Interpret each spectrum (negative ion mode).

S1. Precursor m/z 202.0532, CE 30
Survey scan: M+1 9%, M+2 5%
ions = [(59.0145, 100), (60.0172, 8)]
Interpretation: Fragments with one fitting formula: 59.0145 C2H3O2-. Ranked ion formulas (unconfirmed): C8H12NO3S- (score 0.80, explains 69%). If right, neutral C8H13NO3S, [M-H]-. Elutes at 3.1 min.

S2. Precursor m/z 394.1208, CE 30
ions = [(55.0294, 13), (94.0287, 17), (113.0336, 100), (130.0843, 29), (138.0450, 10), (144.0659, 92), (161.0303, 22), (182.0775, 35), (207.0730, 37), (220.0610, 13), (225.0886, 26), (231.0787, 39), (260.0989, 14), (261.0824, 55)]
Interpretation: Fragments with one fitting formula: 113.0336 C4H5N2O2-, 55.0294 C2H3N2-. Elutes at 3.1 min.

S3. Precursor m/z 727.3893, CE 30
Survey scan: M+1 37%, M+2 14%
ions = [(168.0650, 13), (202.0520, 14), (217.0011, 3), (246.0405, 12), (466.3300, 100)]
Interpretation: Not annotated. Elutes at 3.2 min.

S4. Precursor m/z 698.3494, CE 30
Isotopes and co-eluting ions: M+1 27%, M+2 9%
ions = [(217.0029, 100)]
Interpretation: Ranked ion formulas (unconfirmed): C45H48NO6- (score 0.26, explains 93%); C38H52NO11- (score 0.16, explains 93%). Elutes at 3.2 min.

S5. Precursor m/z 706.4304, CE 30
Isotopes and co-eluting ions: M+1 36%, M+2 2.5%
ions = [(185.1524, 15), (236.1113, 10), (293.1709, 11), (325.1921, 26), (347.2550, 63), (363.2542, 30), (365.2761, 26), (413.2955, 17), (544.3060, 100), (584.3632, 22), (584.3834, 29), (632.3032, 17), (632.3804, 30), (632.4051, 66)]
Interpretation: Ranked ion formulas (unconfirmed): C42H60NO8- (score 0.36, explains 89%). Elutes at 3.2 min.

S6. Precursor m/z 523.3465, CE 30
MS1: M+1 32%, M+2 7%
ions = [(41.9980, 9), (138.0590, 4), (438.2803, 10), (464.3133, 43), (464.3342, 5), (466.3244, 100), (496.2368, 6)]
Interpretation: Ranked ion formulas (unconfirmed): C27H47N4O6- (score 0.12, explains 85%); C25H52N2O7P- (score 0.09, explains 92%). Elutes at 3.2 min.

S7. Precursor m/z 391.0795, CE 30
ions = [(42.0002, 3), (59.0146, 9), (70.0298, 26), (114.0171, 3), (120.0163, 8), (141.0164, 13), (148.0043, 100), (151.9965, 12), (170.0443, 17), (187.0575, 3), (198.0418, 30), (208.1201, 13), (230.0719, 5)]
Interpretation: Fragments with one fitting formula: 70.0298 C3H4NO-, 59.0146 C2H3O2-. Ranked ion formulas (unconfirmed): C14H19N2O9S- (score 0.17, explains 96%). Elutes at 3.2 min.

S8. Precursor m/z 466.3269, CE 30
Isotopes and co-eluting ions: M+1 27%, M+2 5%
ions = [(78.9585, 1, "O3P-"), (140.0107, 2, "C2H7NO4P-"), (168.0429, 1, "C4H11NO4P-"), (377.2418, 2, "C19H38O5P-"), (405.2765, 4, "C21H42O5P-"), (466.3294, 100, "C23H49NO6P- (precursor)")]
Interpretation: A weak lead: LPE O-18:0, C23H50NO6P, [M-H]-. (p = 0.58). Elutes at 3.2 min.

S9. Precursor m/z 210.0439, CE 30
ions = [(61.9889, 18), (79.9584, 100), (80.9662, 70, "HO3S-")]
Interpretation: Composition C6H12NO5S-; not identified further. (p = 0.93). Elutes at 3.2 min.

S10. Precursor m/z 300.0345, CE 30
ions = [(59.0142, 17, "C2H3O2-"), (96.9595, 54, "HO4S-"), (100.0373, 4), (138.9710, 100, "C2H3O5S-"), (198.9926, 95, "C4H7O7S-"), (300.0378, 85, "C8H14NO9S- (precursor)")]
Interpretation: Tentatively N-Acetylglucosamine 6-sulfate, CC(=O)NC1C(O)OC(COS(=O)(=O)O)C(O)C1O (C8H15NO9S, [M-H]-). Class: Organooxygen compounds. (p = 0.59). Elutes at 3.2 min.
Structure candidates for C8H15NO9S [M-H]-, most likely first: N-Acetylglucosamine 6-sulfate, CC(=O)NC1C(O)OC(COS(=O)(=O)O)C(O)C1O 0.59; N-Acetylgalactosamine 6-sulfate, CC(=O)NC(C=O)C(O)C(O)C(O)COS(=O)(=O)O 0.03; other 0.38

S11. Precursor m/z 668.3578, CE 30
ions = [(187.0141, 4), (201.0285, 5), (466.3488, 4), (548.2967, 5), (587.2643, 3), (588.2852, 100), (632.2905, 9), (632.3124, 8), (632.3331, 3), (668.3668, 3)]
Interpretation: Ranked ion formulas (unconfirmed): C34H55NO10P- (score 0.23, explains 91%); C41H50NO7- (score 0.15, explains 91%). Elutes at 3.2 min.

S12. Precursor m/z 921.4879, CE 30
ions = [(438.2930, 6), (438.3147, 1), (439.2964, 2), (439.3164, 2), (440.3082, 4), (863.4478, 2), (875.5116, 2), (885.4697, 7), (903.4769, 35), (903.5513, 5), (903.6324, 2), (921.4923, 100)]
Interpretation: Precursor loses H2O to 903.4769, 2 H2O to 885.4697. Elutes at 3.2 min.

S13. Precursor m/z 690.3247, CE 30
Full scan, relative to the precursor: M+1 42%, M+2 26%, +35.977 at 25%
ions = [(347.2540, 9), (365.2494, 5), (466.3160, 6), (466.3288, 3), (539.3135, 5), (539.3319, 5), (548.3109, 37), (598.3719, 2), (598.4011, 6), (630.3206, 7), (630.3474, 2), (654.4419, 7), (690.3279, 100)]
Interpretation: Ranked ion formulas (unconfirmed): C31H52N3O12S- (score 0.12, explains 83%). Elutes at 3.2 min.

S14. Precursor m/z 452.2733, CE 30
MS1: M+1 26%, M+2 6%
ions = [(140.0103, 4), (196.0377, 4), (255.2306, 100, "C16H31O2-"), (377.2578, 3), (391.2684, 3), (438.2926, 18), (452.2672, 4)]
Interpretation: Probably LPE 16:0, C21H44NO7P, as [M-H]-. (p = 0.76). Elutes at 3.2 min.

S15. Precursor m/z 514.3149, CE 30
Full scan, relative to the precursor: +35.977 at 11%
ions = [(242.1882, 6), (393.2340, 6), (438.2997, 36, "C21H45NO6P-"), (440.2849, 10), (440.3181, 36), (464.3055, 53), (470.2862, 64, "C21H45NO8P-"), (484.3090, 68, "C22H47NO8P-"), (496.3011, 7, "C23H47NO8P-"), (514.3177, 100, "C23H49NO9P- (precursor)")]
Interpretation: Ion formula probably C23H49NO9P-. This ion alone may not settle the call. (p = 0.51). Elutes at 3.2 min.

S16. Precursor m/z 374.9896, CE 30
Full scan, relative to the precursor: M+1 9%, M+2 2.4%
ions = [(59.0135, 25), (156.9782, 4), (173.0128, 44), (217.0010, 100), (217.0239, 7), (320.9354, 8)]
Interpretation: Fragments with one fitting formula: 59.0135 C2H3O2-. Ranked ion formulas (unconfirmed): C8H12N2O11PS- (score 0.09, explains 100%). Elutes at 3.2 min.

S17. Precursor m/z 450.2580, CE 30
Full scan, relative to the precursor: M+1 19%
ions = [(134.0277, 4), (196.0311, 4), (214.0475, 4), (253.2166, 100, "C16H29O2-")]
Interpretation: A weak lead: LPE 16:1, C21H42NO7P, [M-H]-. (p = 0.64). Elutes at 3.3 min.

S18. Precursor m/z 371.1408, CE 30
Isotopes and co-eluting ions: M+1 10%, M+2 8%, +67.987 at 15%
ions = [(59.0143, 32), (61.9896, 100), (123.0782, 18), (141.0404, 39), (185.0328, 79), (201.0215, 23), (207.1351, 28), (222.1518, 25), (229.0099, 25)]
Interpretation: Fragments with one fitting formula: 59.0143 C2H3O2-. Ranked ion formulas (unconfirmed): C16H23N2O8- (score 0.15, explains 100%). Elutes at 3.3 min.

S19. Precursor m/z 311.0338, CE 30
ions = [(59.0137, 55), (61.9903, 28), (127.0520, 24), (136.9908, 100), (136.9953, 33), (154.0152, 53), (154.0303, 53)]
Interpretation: Ranked ion formulas (unconfirmed): C12H11N2O6S- (score 0.58, explains 89%). Under C12H11N2O6S-: peaks explained: 154.0152 C6H4NO4-, 136.9908 C3H5O4S-, 127.0520 C5H7N2O2-, 59.0137 C2H3O2-. Elutes at 3.3 min.

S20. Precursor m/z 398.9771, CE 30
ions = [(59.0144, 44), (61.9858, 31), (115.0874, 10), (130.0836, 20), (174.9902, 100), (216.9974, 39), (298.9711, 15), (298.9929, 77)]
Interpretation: Fragments with one fitting formula: 115.0874 C5H11N2O-, 59.0144 C2H3O2-. The spectrum may be mixed. Elutes at 3.3 min.

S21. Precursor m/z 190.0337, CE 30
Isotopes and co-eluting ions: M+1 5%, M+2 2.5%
ions = [(40.0202, 35, "C2H2N-"), (41.9990, 100, "CNO-"), (42.0361, 3), (56.0141, 7, "C2H2NO-"), (59.0151, 21, "C2H3O2-"), (61.9881, 5), (68.0157, 14, "C3H2NO-"), (70.0274, 4), (72.0088, 4, "C2H2NO2-"), (84.0110, 25), (86.0235, 11, "C3H4NO2-"), (98.0245, 10, "C4H4NO2-"), (100.0408, 14, "C4H6NO2-"), (128.0331, 4)]
Interpretation: Ion C6H8NO6-, likely [M-H]- of C6H9NO6; structure open. Class: Carboxylic acids and derivatives. (p = 0.85). Elutes at 3.3 min.
Structure candidates for C6H9NO6 [M-H]-, most likely first: 3-hydroxy-2-[(2-methoxy-2-oxoacetyl)amino]propanoic acid, COC(=O)C(=O)NC(CO)C(=O)O 0.13; Nitrilotriacetic acid, O=C(O)CN(CC(=O)O)CC(=O)O 0.03; other 0.84

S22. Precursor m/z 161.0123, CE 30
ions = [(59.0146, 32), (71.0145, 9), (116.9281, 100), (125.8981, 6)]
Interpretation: Reads as inorganic or metal-containing ion. A better scan would help confirm this. (p = 0.78) The spectrum may be mixed. Elutes at 3.3 min.

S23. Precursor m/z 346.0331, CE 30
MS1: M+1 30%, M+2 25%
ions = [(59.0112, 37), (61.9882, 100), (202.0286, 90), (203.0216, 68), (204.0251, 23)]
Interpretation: Not annotated. Elutes at 3.3 min.

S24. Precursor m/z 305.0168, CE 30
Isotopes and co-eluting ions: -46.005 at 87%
ions = [(44.9974, 4, "CHO2-"), (59.0148, 33, "C2H3O2-"), (122.0751, 55), (154.9976, 100), (156.9766, 15), (158.9997, 39), (161.0135, 8)]
Interpretation: Ion formula probably C7H13O11S-. This ion alone may not settle the call. (p = 0.79). Elutes at 3.3 min.

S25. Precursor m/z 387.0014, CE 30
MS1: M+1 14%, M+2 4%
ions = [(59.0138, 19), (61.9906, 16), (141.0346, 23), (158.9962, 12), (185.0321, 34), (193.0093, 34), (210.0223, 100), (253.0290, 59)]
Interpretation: Ranked ion formulas (unconfirmed): C14H13O9P2- (score 0.56, explains 91%); C9H13N2O11P2- (score 0.12, explains 91%). Under C14H13O9P2-: fragment formulas: 253.0290 C11H10O5P-, 59.0138 C2H3O2-. Elutes at 3.3 min.

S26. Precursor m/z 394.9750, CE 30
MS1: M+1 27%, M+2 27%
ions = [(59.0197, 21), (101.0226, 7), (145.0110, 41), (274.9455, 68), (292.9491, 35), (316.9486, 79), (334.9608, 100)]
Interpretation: Reads as inorganic or metal-containing ion. (p = 0.80). Elutes at 3.4 min.

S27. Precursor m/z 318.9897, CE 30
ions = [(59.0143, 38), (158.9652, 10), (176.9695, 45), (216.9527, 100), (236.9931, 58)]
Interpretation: Fragments with one fitting formula: 59.0143 C2H3O2-. Ranked ion formulas (unconfirmed): C11H6ClF2N2O5- (score 0.24, explains 100%). Elutes at 3.4 min.

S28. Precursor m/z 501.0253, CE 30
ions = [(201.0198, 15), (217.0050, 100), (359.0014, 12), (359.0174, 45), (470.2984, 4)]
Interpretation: Ranked ion formulas (unconfirmed): C15H18O17P- (score 0.15, explains 92%). Elutes at 3.4 min.

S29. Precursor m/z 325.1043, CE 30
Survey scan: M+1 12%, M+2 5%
ions = [(124.0092, 18), (146.0810, 1), (195.0422, 18), (223.0397, 37, "C6H11N2O5S- from *C(=O)NCCC(=O)NCCS(=O)(=O)O"), (325.1053, 100, "C11H21N2O7S- (precursor)")]
Interpretation: [M-H]- of C11H22N2O7S, probably CC(C)(CO)C(O)C(=O)NCCC(=O)NCCS(=O)(=O)O. Class: Carboxylic acids and derivatives. (p = 0.79). Elutes at 3.4 min.
Structure candidates for C11H22N2O7S [M-H]-, most likely first: CC(C)(CO)C(O)C(=O)NCCC(=O)NCCS(=O)(=O)O 0.79; other 0.21

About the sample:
MS platform: ABI Sciex 6600 TripleTOF
Sample metadata: method: HILIC, negative mode; run type: pooled QC; material: Holobiont; chromatography: HILIC; ACQUITY UPLC BEH Amide (100 x 2.1mm,1.7um); sample source: holobiont
Study: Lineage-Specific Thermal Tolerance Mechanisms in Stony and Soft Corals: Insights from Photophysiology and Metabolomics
